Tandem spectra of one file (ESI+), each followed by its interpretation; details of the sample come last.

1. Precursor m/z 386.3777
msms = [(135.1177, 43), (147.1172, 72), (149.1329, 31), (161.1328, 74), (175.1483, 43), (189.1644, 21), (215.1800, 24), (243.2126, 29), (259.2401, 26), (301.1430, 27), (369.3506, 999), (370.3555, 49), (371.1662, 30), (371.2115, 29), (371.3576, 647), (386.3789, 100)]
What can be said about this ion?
Precursor loses NH3 to 369.3506. Fragment formulas: 369.3506 C27H45+, 175.1483 C13H19+, 161.1328 C12H17+, 147.1172 C11H15+, 135.1177 C10H15+. Tentatively CC(C)CCCC(C)C1CCC2C3CC=C4CC(N)CCC4(C)C3CCC12C or a related isomer (C27H47N, [M+H]+). Retention 11.1 min.
Candidates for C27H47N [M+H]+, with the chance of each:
  CC(C)CCCC(C)C1CCC2C3CC=C4CC(N)CCC4(C)C3CCC12C: 24%
  CC(C)CCCCC1C(C)CC2C3CC=C4CC(N)CCC4(C)C3CCC12C: 5%
  CC(C)CCCC(C)C1CCC2C3CC(N)C45CC4CCC5(C)C3CCC12C: 3%
  CC(C)CCCCCC1CCC2C3CC=C4CC(N)CCC4(C)C3CCC12C: 3%
  something else: 65%

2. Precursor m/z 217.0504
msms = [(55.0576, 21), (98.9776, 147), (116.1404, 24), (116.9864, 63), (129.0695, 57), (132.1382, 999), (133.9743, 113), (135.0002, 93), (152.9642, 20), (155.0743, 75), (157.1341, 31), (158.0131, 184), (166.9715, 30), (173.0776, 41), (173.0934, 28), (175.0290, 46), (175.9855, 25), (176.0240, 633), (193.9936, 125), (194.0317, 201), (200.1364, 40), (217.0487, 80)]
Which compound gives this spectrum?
By mass alone: 129.0695 C10H9+. Retention 11.3 min.

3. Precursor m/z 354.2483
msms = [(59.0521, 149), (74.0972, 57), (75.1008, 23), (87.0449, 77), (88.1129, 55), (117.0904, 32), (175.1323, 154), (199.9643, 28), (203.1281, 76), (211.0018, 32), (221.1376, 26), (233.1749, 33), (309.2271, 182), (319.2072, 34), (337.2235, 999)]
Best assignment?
Precursor loses NH3 to 337.2235, CH3NO to 309.2271. Ranked ion formulas (unconfirmed): C16H36NO7+ 0.87. Assuming C16H36NO7+: assigned ions: 337.2235 C16H33O7+, 309.2271 C15H33O6+, 175.1323 C9H19O3+, 87.0449 C4H7O2+. Retention 11.4 min.

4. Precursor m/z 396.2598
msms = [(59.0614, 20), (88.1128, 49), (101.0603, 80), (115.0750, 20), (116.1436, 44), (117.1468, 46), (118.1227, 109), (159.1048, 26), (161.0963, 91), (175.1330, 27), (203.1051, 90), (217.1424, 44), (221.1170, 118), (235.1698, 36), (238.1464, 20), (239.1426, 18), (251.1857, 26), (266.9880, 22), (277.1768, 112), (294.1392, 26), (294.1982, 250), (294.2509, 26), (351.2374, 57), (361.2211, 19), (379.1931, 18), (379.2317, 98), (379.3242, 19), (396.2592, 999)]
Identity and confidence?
By mass alone: 118.1227 C6H16NO+, 116.1436 C7H18N+, 101.0603 C5H9O2+, 88.1128 C5H14N+, 59.0614 C2H7N2+. Ranked ion formulas (unconfirmed): C19H34N5O4+ 0.12. Retention 11.5 min.

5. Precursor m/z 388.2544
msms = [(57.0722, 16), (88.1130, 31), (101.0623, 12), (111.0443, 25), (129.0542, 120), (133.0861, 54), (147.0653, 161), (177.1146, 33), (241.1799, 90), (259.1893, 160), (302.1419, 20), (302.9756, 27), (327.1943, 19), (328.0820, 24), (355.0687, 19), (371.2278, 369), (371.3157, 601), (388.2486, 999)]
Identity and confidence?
Precursor loses NH3 to 371.2278. By mass alone: 88.1130 C5H14N+. Retention 11.7 min.

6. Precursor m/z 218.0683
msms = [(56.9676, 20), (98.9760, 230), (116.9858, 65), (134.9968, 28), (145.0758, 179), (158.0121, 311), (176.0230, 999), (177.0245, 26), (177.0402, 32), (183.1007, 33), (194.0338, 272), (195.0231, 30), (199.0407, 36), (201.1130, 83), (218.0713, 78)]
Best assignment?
Reads as calcium adduct ion (CaC5H14N4O3+). Retention 12.1 min.

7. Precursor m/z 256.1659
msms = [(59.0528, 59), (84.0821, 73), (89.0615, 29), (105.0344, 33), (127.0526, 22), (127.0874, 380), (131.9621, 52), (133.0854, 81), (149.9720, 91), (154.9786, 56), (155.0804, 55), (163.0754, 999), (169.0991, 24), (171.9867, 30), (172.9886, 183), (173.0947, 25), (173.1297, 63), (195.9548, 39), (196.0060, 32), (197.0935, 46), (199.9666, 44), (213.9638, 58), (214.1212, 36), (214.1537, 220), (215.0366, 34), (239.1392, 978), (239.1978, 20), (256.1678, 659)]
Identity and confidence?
Precursor loses NH3 to 239.1392. Best ion formula, uncertain: C12H22N3O3+. Retention 12.3 min.

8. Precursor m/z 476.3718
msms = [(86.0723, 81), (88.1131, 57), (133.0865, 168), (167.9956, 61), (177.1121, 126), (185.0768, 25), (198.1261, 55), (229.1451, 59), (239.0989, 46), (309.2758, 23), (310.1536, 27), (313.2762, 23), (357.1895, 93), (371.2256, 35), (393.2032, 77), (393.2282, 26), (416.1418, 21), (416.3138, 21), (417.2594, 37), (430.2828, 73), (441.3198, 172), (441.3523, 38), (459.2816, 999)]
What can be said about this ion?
By mass alone: 133.0865 C6H13O3+, 88.1131 C5H14N+. Possible markers: 133.0865 (polyethylene glycol unit). Retention 12.3 min.

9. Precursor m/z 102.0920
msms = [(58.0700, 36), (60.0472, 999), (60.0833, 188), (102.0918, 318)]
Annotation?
Best ion formula, uncertain: C5H12NO+. Some main peaks are unassigned, so the spectrum may be mixed. Retention 16.5 min.

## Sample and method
Source: Mus musculus
Sex: female
Method: QTOF positive mode
Material: retinal tissue
Genotype: ABCA1/ABCG1 double knockout, macrophage specific (LysM Cre)
Time: 1 year old
Study: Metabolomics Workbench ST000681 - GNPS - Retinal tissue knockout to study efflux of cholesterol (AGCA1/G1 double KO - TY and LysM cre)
Keywords: Metabolomics Workbench, ST000681, MS analysis
Accession: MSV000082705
